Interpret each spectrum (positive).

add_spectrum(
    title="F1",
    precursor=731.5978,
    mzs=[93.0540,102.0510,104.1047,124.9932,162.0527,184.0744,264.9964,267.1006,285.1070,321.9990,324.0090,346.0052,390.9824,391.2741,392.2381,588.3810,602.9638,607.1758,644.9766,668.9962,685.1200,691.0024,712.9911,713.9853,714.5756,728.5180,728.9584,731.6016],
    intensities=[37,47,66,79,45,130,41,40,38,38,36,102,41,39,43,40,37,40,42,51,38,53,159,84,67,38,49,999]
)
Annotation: Tentative composition C41H84N2O6P+. tR 489 s.

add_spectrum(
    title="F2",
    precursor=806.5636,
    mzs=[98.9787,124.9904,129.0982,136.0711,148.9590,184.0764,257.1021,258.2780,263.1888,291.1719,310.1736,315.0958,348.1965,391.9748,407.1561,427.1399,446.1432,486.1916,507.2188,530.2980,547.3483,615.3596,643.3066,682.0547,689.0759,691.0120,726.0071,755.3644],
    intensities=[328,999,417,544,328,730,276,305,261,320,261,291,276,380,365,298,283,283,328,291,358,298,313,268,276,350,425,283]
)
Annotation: Tentative composition C46H81NO8P+. tR 493 s.

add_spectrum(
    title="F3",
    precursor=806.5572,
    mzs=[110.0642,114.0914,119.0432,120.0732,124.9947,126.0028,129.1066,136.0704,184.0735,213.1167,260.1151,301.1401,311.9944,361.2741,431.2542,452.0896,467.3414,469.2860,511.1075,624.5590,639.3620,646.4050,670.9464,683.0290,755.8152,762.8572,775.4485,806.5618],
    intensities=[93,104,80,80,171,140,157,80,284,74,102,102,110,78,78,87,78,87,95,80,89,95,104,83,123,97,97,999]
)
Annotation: Tentative composition C46H81NO8P+. This scan alone may not settle the call. tR 498 s.

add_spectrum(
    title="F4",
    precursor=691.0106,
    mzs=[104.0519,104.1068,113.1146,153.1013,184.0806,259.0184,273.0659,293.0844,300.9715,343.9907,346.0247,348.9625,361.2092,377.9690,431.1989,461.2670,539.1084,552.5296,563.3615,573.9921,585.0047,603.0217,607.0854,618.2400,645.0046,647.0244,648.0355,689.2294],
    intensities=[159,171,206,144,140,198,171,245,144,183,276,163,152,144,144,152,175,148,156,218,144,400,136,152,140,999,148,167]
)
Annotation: Losses from the precursor: CO2 to 647.0244, CH2O2 to 645.0046. Low-mass fragments fit 104.1068 C5H14NO+. Commonly read as 104.1068 (choline), though other structures fit. No confident formula. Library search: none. tR 501 s.

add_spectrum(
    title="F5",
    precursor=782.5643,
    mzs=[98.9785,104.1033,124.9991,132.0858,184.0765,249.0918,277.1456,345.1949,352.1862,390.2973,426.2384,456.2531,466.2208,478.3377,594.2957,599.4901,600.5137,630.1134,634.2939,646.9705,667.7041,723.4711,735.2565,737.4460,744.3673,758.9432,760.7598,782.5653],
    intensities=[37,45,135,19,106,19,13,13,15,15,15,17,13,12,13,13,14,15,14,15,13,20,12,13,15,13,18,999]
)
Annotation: Likely the lipid PC 36:4 (C44H80NO8P, [M+H]+). tR 503 s.

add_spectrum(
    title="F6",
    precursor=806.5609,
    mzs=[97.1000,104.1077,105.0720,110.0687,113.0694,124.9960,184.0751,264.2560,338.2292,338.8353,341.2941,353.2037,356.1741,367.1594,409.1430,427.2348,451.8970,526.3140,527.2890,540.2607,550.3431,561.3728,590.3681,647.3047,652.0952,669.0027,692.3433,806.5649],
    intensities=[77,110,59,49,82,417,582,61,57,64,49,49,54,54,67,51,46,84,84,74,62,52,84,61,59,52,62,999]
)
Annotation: Ion C46H81NO8P+, likely [M+H]+ of C46H80NO8P; structure open. tR 507 s.

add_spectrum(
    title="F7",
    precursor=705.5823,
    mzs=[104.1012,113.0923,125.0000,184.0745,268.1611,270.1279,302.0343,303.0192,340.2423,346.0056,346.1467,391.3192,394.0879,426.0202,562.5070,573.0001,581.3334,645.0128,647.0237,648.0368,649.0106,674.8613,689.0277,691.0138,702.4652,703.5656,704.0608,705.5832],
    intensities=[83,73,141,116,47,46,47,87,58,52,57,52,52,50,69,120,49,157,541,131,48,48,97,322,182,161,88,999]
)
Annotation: Tentative composition C39H82N2O6P+. This scan alone may not settle the call. Much of the strong signal is not assigned to this ion. tR 511 s.

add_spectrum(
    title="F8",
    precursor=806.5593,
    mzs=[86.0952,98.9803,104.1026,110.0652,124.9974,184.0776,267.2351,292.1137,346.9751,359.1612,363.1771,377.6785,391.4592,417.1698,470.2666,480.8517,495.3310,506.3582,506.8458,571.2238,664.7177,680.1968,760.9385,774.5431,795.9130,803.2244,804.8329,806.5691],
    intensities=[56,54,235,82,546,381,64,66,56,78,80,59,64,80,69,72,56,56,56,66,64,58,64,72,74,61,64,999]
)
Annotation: Tentative composition C46H81NO8P+. Much of the strong signal is not assigned to this ion. tR 512 s.

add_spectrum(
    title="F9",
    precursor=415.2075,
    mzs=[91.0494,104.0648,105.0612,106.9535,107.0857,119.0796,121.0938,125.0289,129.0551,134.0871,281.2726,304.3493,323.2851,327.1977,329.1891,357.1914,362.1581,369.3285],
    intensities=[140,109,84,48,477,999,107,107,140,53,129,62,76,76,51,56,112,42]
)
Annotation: Tentative composition C24H31O6+. Much of the strong signal is not assigned to this ion. tR 533 s.

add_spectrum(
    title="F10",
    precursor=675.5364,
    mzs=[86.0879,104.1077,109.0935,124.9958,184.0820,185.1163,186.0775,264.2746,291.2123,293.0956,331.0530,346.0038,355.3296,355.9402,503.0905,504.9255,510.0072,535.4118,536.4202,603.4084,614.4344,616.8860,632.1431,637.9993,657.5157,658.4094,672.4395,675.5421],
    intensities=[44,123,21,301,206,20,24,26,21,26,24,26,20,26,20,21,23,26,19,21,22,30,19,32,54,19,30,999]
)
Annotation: Tentative composition C37H76N2O6P+. tR 534 s.

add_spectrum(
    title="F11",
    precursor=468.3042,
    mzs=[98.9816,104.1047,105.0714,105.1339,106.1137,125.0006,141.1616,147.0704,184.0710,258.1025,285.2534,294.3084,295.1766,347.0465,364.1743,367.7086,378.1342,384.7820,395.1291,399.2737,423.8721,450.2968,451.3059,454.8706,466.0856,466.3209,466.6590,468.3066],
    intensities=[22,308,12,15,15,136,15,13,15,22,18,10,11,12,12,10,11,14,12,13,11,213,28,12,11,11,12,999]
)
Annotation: Tentative composition C22H47NO7P+. This scan alone may not settle the call. tR 538 s.

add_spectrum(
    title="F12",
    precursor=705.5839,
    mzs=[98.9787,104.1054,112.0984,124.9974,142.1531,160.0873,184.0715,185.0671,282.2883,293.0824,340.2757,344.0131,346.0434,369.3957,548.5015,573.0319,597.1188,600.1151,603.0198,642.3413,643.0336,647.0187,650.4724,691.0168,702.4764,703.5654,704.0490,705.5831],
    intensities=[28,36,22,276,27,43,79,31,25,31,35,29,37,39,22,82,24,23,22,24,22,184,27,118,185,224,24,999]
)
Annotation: Ion C39H82N2O6P+, likely [M+H]+ of C39H81N2O6P; structure open. tR 547 s.

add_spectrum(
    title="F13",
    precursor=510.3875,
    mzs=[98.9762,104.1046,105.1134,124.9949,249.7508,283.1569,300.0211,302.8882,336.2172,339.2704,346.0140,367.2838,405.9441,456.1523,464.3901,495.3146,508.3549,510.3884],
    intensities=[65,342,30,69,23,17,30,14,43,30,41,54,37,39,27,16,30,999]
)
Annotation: Ion C26H57NO6P+, likely [M+H]+ of C26H56NO6P; structure open. tR 548 s.

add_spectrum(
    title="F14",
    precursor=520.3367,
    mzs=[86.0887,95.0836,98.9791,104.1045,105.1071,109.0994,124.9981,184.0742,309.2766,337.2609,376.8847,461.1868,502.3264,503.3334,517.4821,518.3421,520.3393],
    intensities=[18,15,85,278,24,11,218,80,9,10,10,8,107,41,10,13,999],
    ion=["","","","","","","C2H6O4P+","C12H10NO+","","","","","C26H49NO6P+ (loss of H2O)","","","","precursor"]
)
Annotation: Ion formula C26H51NO7P+; adduct and structure open. Class: Glycerophospholipids. Estimated probability 0.96. tR 558 s.

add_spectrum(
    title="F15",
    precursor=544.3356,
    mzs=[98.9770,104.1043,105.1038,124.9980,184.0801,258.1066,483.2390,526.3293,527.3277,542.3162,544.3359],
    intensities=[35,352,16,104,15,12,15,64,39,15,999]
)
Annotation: Ion formula C28H51NO7P+; adduct and structure open. This scan alone may not settle the call. tR 559 s.

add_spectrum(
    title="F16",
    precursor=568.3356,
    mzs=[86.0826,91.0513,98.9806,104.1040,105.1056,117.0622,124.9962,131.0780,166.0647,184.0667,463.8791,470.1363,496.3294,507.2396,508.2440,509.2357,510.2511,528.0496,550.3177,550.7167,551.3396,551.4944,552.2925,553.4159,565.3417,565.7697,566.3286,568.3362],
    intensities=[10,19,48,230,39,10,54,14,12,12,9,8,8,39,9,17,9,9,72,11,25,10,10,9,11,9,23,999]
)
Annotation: Ion formula C30H51NO7P+; adduct and structure open. tR 559 s.

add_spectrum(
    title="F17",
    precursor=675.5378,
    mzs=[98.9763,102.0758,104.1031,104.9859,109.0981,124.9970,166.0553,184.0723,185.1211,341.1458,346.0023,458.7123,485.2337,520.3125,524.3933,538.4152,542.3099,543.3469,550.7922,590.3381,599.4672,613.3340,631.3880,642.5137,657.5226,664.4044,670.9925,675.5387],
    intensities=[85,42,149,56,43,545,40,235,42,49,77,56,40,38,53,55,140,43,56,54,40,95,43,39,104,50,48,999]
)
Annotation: Ion C37H76N2O6P+, likely [M+H]+ of C37H75N2O6P; structure open. tR 567 s.

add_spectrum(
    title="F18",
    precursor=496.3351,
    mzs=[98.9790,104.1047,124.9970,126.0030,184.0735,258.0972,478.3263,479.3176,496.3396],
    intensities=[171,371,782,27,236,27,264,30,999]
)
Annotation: Ion formula C24H51NO7P+; adduct and structure open. tR 576 s.

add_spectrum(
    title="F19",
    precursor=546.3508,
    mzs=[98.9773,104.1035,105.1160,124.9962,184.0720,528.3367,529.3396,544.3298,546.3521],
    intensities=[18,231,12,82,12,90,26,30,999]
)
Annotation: Ion formula C28H53NO7P+; adduct and structure open. tR 579 s.

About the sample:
Organism: Homo sapiens
Acquired on: micrOTOF-Q II
Dataset: Study on the metabolomics and lipidomics approach of cells infected by SARS-CoV-2 virus
Keywords: mass spectrometry, metabolomics, lipidomics, SARS-CoV-2
